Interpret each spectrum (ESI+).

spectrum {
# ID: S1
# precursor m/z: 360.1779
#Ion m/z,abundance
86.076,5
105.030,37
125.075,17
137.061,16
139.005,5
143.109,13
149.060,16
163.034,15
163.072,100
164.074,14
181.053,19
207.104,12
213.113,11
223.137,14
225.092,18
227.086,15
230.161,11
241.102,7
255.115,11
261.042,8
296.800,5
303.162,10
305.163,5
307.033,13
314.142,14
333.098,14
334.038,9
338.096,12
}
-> Ion formula probably C20H26NO5+. A better scan would help confirm this. Some main peaks are unassigned, so the spectrum may be mixed. Observed at 174 s.

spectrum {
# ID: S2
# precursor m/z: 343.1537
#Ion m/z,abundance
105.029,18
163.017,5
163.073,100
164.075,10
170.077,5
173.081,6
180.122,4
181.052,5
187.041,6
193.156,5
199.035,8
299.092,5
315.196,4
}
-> The ion is C20H23O5+. A better scan would help confirm this. Some main peaks are unassigned, so the spectrum may be mixed. Observed at 151 s.

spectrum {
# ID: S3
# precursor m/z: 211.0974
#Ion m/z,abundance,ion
105.031,49,
149.058,100,C9H9O2+
182.083,14,
188.043,16,
195.084,5,
}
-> Ion C11H15O4+, likely [M+H]+ of C11H14O4; structure open. Estimated probability 0.71. Observed at 172 s.
Ranked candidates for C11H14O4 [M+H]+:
2-(2-Hydroxyethoxy)ethyl benzoate, O=C(OCCOCCO)c1ccccc1 (48%)
2-(methoxymethoxy)ethyl benzoate, COCOCCOC(=O)c1ccccc1 (4%)
none of these (48%)

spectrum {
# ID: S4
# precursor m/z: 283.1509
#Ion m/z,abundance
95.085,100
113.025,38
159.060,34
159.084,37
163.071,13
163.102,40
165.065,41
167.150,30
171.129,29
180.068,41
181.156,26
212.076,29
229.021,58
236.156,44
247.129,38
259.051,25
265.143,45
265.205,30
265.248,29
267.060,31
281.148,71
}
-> Ion formula probably C15H23O5+. A better scan would help confirm this. Some main peaks are unassigned, so the spectrum may be mixed. Observed at 153 s.

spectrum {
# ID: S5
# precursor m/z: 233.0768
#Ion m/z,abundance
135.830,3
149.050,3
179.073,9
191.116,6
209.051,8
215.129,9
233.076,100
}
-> Ion formula probably C11H14NaO4+. A better scan would help confirm this. Observed at 150 s.

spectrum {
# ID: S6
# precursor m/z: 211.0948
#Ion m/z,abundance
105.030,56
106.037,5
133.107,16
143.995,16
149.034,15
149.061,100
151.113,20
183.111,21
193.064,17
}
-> The ion is C11H15O4+. A better scan would help confirm this. Observed at 178 s.

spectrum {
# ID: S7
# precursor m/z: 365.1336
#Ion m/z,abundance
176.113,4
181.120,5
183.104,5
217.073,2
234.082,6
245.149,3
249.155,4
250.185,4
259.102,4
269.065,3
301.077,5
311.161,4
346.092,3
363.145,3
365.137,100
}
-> Ion formula probably C20H22NaO5+. This ion alone may not settle the call. Observed at 179 s.

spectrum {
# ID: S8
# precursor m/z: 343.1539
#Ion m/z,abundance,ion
104.992,3,
105.034,38,C7H5O+
106.035,7,
163.074,100,C10H11O2+
164.075,15,
165.074,8,
181.052,4,
182.051,4,
204.074,5,
251.824,3,
299.204,5,
317.140,5,C18H21O5+
323.172,3,
324.096,4,
341.208,4,
}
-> Tentatively Di(propylene glycol) dibenzoate, CC(COCC(C)OC(=O)c1ccccc1)OC(=O)c1ccccc1 (C20H22O5, [M+H]+). A better scan would help confirm this. Estimated probability 0.50. Observed at 150 s.
Ranked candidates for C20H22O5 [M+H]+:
Di(propylene glycol) dibenzoate, CC(COCC(C)OC(=O)c1ccccc1)OC(=O)c1ccccc1 (50%)
2-(2-benzoyloxypropoxy)propyl benzoate, CC(COC(=O)c1ccccc1)OCC(C)OC(=O)c1ccccc1 (6%)
3-(3-benzoyloxypropoxy)propyl benzoate, O=C(OCCCOCCCOC(=O)c1ccccc1)c1ccccc1 (4%)
none of these (40%)

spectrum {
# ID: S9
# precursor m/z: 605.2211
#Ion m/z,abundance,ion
181.042,13,
202.081,9,
205.012,10,
233.086,9,
249.111,23,
261.091,13,
261.116,18,
263.055,12,
265.092,9,
273.143,11,
289.094,15,C12H17O8+
293.115,14,
294.149,9,
305.076,12,C17H14NaO4+
326.136,11,
331.153,12,
337.104,27,C18H18NaO5+
343.107,13,
365.103,29,
365.131,33,C11H25O13+
394.157,11,
398.127,14,
545.141,14,
561.146,10,
569.213,11,
590.186,17,
602.721,12,
605.228,100,
}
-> [M+Na]+ of C28H38O13; a weak lead is Lyoniresinol 9'-glucoside, COc1cc(C2c3c(cc(OC)c(O)c3OC)CC(CO)C2COC2OC(CO)C(O)C(O)C2O)cc(OC)c1O or something close to it. A better scan would help confirm this. Estimated probability 0.53. Observed at 163 s.
Ranked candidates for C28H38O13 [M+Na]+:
Lyoniresinol 9'-glucoside, COc1cc(C2c3c(cc(OC)c(O)c3OC)CC(CO)C2COC2OC(CO)C(O)C(O)C2O)cc(OC)c1O (53%)
none of these (47%)

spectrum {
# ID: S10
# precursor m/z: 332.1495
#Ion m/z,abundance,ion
105.028,10,
143.052,17,
149.041,19,
149.061,100,C9H9O2+
150.057,11,
150.075,11,C5H12NO4+
253.085,8,C16H13O3+
268.288,6,
270.060,4,
297.134,13,
303.035,5,
313.210,8,
}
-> Ion formula probably C18H22NO5+. A better scan would help confirm this. Estimated probability 0.79. Observed at 153 s.
Ranked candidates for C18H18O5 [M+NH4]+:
Diethylene glycol dibenzoate, O=C(OCCOCCOC(=O)c1ccccc1)c1ccccc1 (27%)
none of these (73%)

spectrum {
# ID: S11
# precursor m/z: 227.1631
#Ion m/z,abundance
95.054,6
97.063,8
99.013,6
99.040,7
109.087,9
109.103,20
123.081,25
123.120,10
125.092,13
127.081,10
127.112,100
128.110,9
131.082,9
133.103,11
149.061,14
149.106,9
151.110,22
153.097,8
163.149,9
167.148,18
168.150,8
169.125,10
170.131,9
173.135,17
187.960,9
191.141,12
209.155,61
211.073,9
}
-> Ranked ion formulas (unconfirmed): C13H23O3+ (score 0.86, explains 45%). Assuming C13H23O3+: fragment formulas: 209.155 C13H21O2+, 191.141 C13H19O+, 163.149 C12H19+, 133.103 C10H13+, 127.112 C8H15O+, 123.081 C8H11O+, 109.103 C8H13+. Losses from the precursor: H2O to 209.155, 2 H2O to 191.141. Observed at 177 s.

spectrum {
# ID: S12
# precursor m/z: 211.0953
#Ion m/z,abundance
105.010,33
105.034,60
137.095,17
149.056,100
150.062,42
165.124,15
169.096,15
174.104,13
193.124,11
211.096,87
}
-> The ion is C11H15O4+. A better scan would help confirm this. Some main peaks are unassigned, so the spectrum may be mixed. Observed at 181 s.

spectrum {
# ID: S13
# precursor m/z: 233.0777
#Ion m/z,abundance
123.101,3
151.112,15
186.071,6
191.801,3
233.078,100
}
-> Ion formula probably C11H14NaO4+. This ion alone may not settle the call. Observed at 153 s.

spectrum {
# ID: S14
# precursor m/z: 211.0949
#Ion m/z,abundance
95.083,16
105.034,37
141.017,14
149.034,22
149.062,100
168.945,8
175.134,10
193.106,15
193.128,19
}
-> The ion is C11H15O4+. A better scan would help confirm this. Some main peaks are unassigned, so the spectrum may be mixed. Observed at 173 s.

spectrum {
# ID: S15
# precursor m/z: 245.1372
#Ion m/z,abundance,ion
97.100,4,C7H13+
107.080,3,
125.089,6,
150.096,2,
168.113,2,
171.068,1,
171.106,4,
189.112,14,C9H17O4+
218.978,2,
227.128,20,C12H19O4+
228.235,1,
229.145,2,
245.137,100,C12H21O5+ precursor
}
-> Ion formula probably C12H21O5+. A better scan would help confirm this. Estimated probability 0.85. Observed at 179 s.

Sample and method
Source: Homo sapiens
Acquired on: maXis
Sample metadata: clinical group: deceased; method: reverse phase C18, positive ESI, maXis II; treatment: decomposition of donor body outdoors; extract: 80% methanol; material: skin swab
Dataset: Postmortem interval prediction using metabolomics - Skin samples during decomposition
